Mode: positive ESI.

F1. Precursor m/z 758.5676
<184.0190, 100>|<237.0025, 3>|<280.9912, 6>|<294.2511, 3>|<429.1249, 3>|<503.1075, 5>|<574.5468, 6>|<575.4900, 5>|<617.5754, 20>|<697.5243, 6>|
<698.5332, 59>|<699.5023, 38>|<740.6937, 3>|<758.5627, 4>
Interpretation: Best ion formula, uncertain: C42H81NO8P+. This scan alone may not settle the call. Much of the strong signal is not assigned to this ion. Elutes at 58.0 min.

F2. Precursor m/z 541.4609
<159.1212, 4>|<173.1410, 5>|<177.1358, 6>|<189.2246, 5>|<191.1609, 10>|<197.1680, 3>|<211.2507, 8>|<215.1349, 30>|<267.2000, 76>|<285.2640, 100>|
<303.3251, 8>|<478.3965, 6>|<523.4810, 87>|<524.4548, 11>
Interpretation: The ion is C36H61O3+. This scan alone may not settle the call. Much of the strong signal is not assigned to this ion. Elutes at 57.9 min.

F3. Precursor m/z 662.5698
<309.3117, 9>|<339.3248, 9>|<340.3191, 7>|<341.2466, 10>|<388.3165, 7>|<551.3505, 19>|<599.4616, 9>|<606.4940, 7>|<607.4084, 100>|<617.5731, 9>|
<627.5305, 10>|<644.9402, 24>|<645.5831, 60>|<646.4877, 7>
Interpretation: The ion is C41H76NO5+. This scan alone may not settle the call. Much of the strong signal is not assigned to this ion. Elutes at 57.8 min.

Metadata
Source: Mus musculus
MS platform: LTQ Orbitrap Velos Pro
Study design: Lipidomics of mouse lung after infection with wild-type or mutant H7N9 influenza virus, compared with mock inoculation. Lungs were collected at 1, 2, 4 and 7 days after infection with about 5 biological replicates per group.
Time: 4 days
Method: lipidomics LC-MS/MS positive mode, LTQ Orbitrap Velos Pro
Material: lung
Data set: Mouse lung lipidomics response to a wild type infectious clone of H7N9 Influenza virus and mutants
